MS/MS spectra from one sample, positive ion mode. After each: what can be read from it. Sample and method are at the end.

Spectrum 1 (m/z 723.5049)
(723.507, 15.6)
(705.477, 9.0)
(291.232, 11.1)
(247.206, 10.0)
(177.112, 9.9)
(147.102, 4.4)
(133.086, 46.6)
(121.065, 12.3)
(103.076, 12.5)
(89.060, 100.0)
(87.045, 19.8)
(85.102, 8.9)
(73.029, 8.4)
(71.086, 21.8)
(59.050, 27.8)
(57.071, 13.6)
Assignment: Fragments with one fitting formula: 121.065 C8H9O+, 103.076 C5H11O2+, 89.060 C4H9O2+, 87.045 C4H7O2+, 85.102 C6H13+, 73.029 C3H5O2+, 71.086 C5H11+. Possible markers: 89.060 (polyethylene glycol unit). RT 185 s.

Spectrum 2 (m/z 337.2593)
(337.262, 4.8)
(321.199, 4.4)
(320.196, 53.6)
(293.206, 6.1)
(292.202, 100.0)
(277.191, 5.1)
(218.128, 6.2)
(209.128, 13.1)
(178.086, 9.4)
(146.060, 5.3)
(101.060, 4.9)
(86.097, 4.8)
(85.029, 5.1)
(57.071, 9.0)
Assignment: Neutral losses: C2H7N to 292.202. Fragments with one fitting formula: 85.029 C4H5O2+, 57.071 C4H9+. RT 116 s.

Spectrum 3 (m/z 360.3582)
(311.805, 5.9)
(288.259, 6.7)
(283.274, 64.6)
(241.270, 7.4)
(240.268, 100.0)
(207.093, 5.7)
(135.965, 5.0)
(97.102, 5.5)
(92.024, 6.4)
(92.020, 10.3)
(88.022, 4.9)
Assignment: Fragments with one fitting formula: 97.102 C7H13+, 92.024 C4H2N3+. RT 330 s.

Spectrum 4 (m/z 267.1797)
(236.129, 5.8)
(210.049, 7.0)
(167.802, 4.7)
(147.102, 6.5) (C7H15O3+)
(140.143, 27.8)
(137.045, 20.3) (C4H9O5+)
(136.062, 19.4)
(133.086, 51.7) (C6H13O3+)
(122.071, 5.4)
(119.049, 17.1) (C8H7O+)
(117.055, 32.3) (C5H9O3+)
(103.076, 18.8) (C5H11O2+)
(102.092, 4.5)
(101.060, 5.6) (C5H9O2+)
(92.024, 4.7)
(92.019, 5.6)
(89.060, 100.0) (C4H9O2+)
(74.060, 5.3)
(73.065, 5.9) (C4H9O+)
(67.055, 4.9) (C5H7+)
(59.050, 35.4) (C3H7O+)
(58.066, 29.4)
Assignment: Ion C12H27O6+, likely [M+H]+ of C12H26O6; structure open. Confidence 0.78. RT 101 s.
Ranked candidates for C12H26O6 [M+H]+: 2,5,8,11,14,17-Hexaoxaoctadecane, COCCOCCOCCOCCOCCOC, p=20%; COCCOCCOCCCOCCOCCO (in silico), p=5%; something else, p=75%

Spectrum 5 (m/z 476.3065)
(476.306, 10.0) (C20H46NO11+ precursor)
(460.282, 4.8)
(459.280, 34.6) (C20H43O11+ loss of NH3)
(283.010, 4.0)
(216.179, 13.4)
(215.175, 56.3)
(177.112, 13.9) (C8H17O4+)
(142.086, 16.5)
(133.086, 47.2) (C6H13O3+)
(114.066, 31.0)
(92.019, 4.7)
(89.060, 100.0) (C4H9O2+)
(87.044, 11.0) (C4H7O2+)
(59.050, 10.3) (C3H7O+)
(58.066, 22.8)
Assignment: Ion formula probably C20H46NO11+. Likely class: Organooxygen compounds. Confidence 0.89. RT 103 s.

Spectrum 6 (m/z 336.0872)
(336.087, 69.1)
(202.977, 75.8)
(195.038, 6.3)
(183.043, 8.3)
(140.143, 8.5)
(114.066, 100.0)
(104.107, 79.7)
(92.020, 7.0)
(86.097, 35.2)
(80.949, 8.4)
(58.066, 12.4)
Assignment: Fragments with one fitting formula: 114.066 C4H8N3O+, 104.107 C5H14NO+, 86.097 C5H12N+. Possible markers: 104.107 (choline), 86.097 (leucine or isoleucine immonium). RT 95 s.

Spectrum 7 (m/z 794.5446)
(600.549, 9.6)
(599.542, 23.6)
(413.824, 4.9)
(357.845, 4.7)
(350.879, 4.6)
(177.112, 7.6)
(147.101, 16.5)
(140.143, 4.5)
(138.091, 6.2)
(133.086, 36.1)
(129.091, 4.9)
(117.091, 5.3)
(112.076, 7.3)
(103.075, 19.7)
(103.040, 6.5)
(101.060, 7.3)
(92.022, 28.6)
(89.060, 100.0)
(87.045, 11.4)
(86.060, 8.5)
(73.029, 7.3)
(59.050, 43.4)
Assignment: Fragments with one fitting formula: 117.091 C6H13O2+, 112.076 C6H10NO+, 103.075 C5H11O2+, 103.040 C4H7O3+, 101.060 C5H9O2+, 89.060 C4H9O2+, 87.045 C4H7O2+, 86.060 C4H8NO+, 73.029 C3H5O2+. Possible markers: 89.060 (polyethylene glycol unit). RT 104 s.

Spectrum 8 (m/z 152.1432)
(152.143, 64.8) (C10H18N+ precursor)
(136.120, 5.6)
(135.117, 100.0) (C10H15+ loss of NH3)
(110.060, 10.3)
Assignment: Ion formula probably C10H18N+. Possibly formed in the source. Confidence 0.80. RT 101 s.

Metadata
Source: Homo sapiens
Instrument: Q-Exactive MS
Study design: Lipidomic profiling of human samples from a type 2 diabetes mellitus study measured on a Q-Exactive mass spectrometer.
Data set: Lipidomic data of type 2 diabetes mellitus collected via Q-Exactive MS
